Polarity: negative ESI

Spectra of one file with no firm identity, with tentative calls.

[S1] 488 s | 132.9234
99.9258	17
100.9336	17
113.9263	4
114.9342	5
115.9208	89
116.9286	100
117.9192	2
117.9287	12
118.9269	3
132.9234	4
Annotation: Likely inorganic or metal-containing ion.

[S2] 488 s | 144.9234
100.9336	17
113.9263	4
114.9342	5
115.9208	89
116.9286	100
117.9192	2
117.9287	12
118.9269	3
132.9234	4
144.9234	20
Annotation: Likely inorganic or metal-containing ion.

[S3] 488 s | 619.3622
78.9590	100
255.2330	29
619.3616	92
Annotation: Tentatively the lipid PA 28:2;O2 (C31H57O10P, [M-H]-).
Peaks:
  78.9590 O3P-
  255.2330 C16H31O2-
  619.3616 precursor

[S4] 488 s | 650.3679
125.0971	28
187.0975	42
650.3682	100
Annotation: Tentatively the lipid PE 26:2;O3 (C31H58NO11P, [M-H]-).
Peaks:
  125.0971 C8H13O-
  187.0975 C9H15O4-
  650.3682 precursor

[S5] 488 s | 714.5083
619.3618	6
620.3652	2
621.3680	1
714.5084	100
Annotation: Ion formula C39H73NO8P-; adduct and structure open. A better scan would help confirm this.

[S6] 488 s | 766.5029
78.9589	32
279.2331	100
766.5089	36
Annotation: Tentatively the lipid PS O-36:5 (C42H74NO9P, [M-H]-).
Peaks:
  78.9589 O3P-
  279.2331 C18H31O2-
  766.5089 precursor

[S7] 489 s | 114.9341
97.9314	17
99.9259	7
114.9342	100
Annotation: Likely inorganic or metal-containing ion. A better scan would help confirm this.

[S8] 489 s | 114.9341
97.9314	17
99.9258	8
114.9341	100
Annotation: Likely inorganic or metal-containing ion. A better scan would help confirm this.

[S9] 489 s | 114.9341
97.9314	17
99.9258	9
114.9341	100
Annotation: Likely inorganic or metal-containing ion. A better scan would help confirm this.

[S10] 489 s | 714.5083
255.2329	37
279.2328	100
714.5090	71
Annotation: Likely the lipid PE 34:2 (C39H74NO8P, [M-H]-).
Peaks:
  255.2329 C16H31O2-
  279.2328 C18H31O2-
  714.5090 precursor

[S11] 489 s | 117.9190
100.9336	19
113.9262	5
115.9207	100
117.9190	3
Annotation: Likely inorganic or metal-containing ion.

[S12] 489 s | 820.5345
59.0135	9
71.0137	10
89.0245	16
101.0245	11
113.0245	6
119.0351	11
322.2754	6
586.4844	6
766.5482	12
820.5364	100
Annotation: Best ion formula, uncertain: C43H79ClNO11-.
Peaks:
  59.0135 C2H3O2-
  71.0137 C3H3O2-
  89.0245 C3H5O3-
  101.0245 C4H5O3-
  113.0245 C5H5O3-
  119.0351 C4H7O4-
  322.2754 C20H36NO2-
  766.5482 C43H76NO10- (loss of H3ClO)
  820.5364 precursor

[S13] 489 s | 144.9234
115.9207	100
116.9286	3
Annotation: Likely inorganic or metal-containing ion.

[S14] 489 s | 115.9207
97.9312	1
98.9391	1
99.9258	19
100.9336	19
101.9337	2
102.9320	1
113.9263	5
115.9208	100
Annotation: Likely inorganic or metal-containing ion.

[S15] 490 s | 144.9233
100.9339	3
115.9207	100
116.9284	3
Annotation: Likely inorganic or metal-containing ion.

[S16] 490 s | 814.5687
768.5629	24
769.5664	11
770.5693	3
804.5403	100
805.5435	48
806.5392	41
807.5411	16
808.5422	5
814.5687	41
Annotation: Best ion formula, uncertain: C44H80NO12-. A better scan would help confirm this. Some main peaks are unassigned, so the spectrum may be mixed.

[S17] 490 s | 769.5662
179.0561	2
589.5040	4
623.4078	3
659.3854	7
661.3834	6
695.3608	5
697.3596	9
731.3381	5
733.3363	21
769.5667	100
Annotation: Ion formula C43H78NO10-; adduct and structure open. The selected precursor is its M+1 isotope peak.

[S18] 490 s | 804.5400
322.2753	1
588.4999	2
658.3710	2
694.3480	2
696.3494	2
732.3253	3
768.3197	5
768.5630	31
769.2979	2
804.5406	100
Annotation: Likely the lipid HexCer 37:3;O4 (C43H79NO10, [M+Cl]-). A better scan would help confirm this.
Peaks:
  322.2753 C20H36NO2-
  588.4999 C37H66NO4-
  768.5630 C43H78NO10- (loss of HCl)
  804.5406 precursor

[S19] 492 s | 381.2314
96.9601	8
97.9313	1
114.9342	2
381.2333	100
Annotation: C18H37O6S-; most likely C18H38O6S as [M-H]-. No structure assigned. Class: Organic sulfuric acids and derivatives.
Peaks:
  96.9601 HO4S-
  381.2333 precursor

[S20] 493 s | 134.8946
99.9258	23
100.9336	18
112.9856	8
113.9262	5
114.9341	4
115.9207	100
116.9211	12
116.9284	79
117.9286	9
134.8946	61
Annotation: Likely inorganic or metal-containing ion.

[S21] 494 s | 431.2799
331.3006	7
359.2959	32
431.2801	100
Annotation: C26H39O5-; most likely C26H40O5 as [M-H]-. No structure assigned.
Peaks:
  331.3006 C23H39O- (loss of C3O4)
  359.2959 C24H39O2- (loss of C2O3)
  431.2801 precursor

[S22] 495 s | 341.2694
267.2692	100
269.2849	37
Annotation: C20H37O4-; most likely C20H38O4 as [M-H]-. No structure assigned.
Ranked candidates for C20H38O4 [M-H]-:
  2-octadecoxy-2-oxoacetic acid, CCCCCCCCCCCCCCCCCCOC(=O)C(=O)O: 0.49
  something else: 0.51
Peaks:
  267.2692 C18H35O- (loss of C2H2O3)
  269.2849 C18H37O- (loss of C2O3)

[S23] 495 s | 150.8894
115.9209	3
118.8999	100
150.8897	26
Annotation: Likely inorganic or metal-containing ion. A better scan would help confirm this.

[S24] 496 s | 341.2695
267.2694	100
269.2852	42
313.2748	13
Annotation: C20H37O4-; most likely C20H38O4 as [M-H]-. No structure assigned.
Ranked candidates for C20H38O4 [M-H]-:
  2-octadecoxy-2-oxoacetic acid, CCCCCCCCCCCCCCCCCCOC(=O)C(=O)O: 0.49
  something else: 0.51
Peaks:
  267.2694 C18H35O- (loss of C2H2O3)
  269.2852 C18H37O- (loss of C2O3)
  313.2748 C19H37O3- (loss of CO)

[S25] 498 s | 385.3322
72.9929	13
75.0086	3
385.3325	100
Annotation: C23H45O4-; most likely C23H46O4 as [M-H]-. No structure assigned. Class: Fatty Acyls.
Ranked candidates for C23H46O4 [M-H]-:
  CCCCCCCCCCCCCCCCCCCCC(O)C(O)C(=O)O (in silico): 0.14
  CC(C)CCCC(C)CCCC(C)CCCC(C)CCC(O)C(O)C(=O)O (in silico): 0.05
  something else: 0.81
Peaks:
  72.9929 C2HO3-
  75.0086 C2H3O3-
  385.3325 precursor

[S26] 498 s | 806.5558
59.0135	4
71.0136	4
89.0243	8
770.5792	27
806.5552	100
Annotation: Likely the lipid HexCer 37:2;O4 (C43H81NO10, [M+Cl]-). This ion alone may not settle the call.
Peaks:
  59.0135 C2H3O2-
  71.0136 C3H3O2-
  89.0243 C3H5O3-
  770.5792 C43H80NO10- (loss of HCl)
  806.5552 precursor

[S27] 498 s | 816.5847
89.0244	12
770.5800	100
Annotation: Best ion formula, uncertain: C44H82NO12-.
Peaks:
  89.0244 C3H5O3-
  770.5800 C43H80NO10- (loss of CH2O2)

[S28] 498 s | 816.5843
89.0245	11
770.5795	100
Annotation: Best ion formula, uncertain: C44H82NO12-.
Peaks:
  89.0245 C3H5O3-
  770.5795 C43H80NO10- (loss of CH2O2)

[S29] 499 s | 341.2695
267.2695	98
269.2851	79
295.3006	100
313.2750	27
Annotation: C20H37O4-; most likely C20H38O4 as [M-H]-. No structure assigned.
Ranked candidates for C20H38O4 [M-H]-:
  2-octadecoxy-2-oxoacetic acid, CCCCCCCCCCCCCCCCCCOC(=O)C(=O)O: 0.49
  something else: 0.51
Peaks:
  267.2695 C18H35O- (loss of C2H2O3)
  269.2851 C18H37O- (loss of C2O3)
  313.2750 C19H37O3- (loss of CO)

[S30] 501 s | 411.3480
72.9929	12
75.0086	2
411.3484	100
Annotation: C25H47O4-; most likely C25H48O4 as [M-H]-. No structure assigned.
Ranked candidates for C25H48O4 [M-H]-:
  2,3-dihydroxy-8,12,16,20-tetramethylhenicos-7-enoic acid, CC(=CCCCC(O)C(O)C(=O)O)CCCC(C)CCCC(C)CCCC(C)C: 0.18
  something else: 0.82
Peaks:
  72.9929 C2HO3-
  75.0086 C2H3O3-
  411.3484 precursor

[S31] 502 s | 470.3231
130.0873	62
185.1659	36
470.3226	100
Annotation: C24H44N3O6-; most likely C24H45N3O6 as [M-H]-. No structure assigned. A better scan would help confirm this.
Peaks:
  130.0873 C6H12NO2-
  185.1659 C10H21N2O-
  470.3226 precursor

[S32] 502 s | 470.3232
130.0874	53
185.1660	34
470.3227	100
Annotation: C24H44N3O6-; most likely C24H45N3O6 as [M-H]-. No structure assigned. A better scan would help confirm this.
Peaks:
  130.0874 C6H12NO2-
  185.1660 C10H21N2O-
  470.3227 precursor

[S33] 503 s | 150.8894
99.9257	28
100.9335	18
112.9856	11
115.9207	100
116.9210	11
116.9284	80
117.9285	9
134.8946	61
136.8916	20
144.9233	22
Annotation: Likely inorganic or metal-containing ion.

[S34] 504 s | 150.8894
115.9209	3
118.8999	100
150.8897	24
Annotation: Likely inorganic or metal-containing ion. A better scan would help confirm this.
